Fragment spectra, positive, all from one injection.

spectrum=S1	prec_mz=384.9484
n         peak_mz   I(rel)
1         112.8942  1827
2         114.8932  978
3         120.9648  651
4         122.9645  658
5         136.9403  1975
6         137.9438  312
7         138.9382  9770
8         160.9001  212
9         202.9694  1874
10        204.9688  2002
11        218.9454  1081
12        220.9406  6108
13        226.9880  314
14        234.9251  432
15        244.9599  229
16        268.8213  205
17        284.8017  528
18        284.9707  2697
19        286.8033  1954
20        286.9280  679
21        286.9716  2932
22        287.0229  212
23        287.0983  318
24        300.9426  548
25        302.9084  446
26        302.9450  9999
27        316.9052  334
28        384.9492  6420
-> Reads as inorganic or metal-containing ion. tR 23 s.

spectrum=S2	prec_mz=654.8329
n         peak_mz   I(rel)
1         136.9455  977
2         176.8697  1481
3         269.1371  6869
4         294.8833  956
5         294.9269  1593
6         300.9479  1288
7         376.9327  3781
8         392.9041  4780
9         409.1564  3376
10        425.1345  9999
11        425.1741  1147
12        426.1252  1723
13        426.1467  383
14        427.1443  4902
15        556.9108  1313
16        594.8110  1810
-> Reads as inorganic or metal-containing ion. A better scan would help confirm this. tR 26 s.

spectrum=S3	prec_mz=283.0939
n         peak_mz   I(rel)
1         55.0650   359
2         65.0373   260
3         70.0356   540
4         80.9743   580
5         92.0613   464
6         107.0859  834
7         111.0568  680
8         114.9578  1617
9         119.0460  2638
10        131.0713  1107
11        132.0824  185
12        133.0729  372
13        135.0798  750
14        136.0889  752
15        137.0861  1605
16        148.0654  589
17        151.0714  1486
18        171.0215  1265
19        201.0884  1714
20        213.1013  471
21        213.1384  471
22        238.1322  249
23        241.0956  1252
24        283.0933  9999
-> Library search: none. Formula: undetermined. Low-mass fragments fit 131.0713 C6H11O3+, 107.0859 C8H11+. tR 27 s.

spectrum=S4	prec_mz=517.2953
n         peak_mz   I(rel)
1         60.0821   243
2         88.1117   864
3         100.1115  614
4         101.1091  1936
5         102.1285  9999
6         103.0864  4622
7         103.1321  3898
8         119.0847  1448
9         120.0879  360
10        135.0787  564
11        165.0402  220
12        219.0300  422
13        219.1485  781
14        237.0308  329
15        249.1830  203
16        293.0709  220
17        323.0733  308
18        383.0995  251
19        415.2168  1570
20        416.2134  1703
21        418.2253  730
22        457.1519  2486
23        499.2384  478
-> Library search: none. Formula: undetermined. Low-mass fragments fit 103.0864 C4H11N2O+, 102.1285 C6H16N+, 100.1115 C6H14N+, 88.1117 C5H14N+. tR 46 s.

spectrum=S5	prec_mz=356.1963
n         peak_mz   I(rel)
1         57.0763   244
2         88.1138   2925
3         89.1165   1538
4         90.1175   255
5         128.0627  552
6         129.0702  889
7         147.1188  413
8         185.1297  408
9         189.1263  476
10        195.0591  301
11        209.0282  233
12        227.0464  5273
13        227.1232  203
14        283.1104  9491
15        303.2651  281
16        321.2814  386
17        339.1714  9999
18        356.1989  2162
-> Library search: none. Formula: undetermined. Precursor loses NH3 to 339.1714. Low-mass fragments fit 129.0702 C10H9+. tR 64 s.

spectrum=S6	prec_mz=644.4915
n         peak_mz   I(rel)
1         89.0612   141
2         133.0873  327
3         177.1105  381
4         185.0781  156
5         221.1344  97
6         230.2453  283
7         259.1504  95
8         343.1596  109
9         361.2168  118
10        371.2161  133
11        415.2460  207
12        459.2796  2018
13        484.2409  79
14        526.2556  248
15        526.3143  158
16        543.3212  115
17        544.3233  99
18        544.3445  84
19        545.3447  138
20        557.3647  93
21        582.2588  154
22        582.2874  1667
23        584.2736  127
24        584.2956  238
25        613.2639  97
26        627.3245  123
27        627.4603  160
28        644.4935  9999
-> Tentative composition C32H70NO11+. tR 72 s.

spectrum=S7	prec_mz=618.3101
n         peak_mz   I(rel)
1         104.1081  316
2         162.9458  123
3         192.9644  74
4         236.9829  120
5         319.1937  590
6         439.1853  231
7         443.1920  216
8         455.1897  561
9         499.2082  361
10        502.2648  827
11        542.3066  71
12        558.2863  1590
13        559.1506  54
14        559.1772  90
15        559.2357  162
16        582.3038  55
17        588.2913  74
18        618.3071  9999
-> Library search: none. Formula: undetermined. Precursor loses C3H9N to 559.2357. Low-mass fragments fit 104.1081 C5H14NO+. Often a marker: 104.1081 (choline); isomers are possible. tR 77 s.

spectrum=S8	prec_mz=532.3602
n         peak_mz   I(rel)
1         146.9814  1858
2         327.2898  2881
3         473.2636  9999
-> Tentative composition C29H51NNaO6+. Another ion of the same compound would help confirm this. tR 107 s.

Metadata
Source: Homo sapiens
Clinical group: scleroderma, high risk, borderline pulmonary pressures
Treatment: peak exercise
Material: plasma
Method: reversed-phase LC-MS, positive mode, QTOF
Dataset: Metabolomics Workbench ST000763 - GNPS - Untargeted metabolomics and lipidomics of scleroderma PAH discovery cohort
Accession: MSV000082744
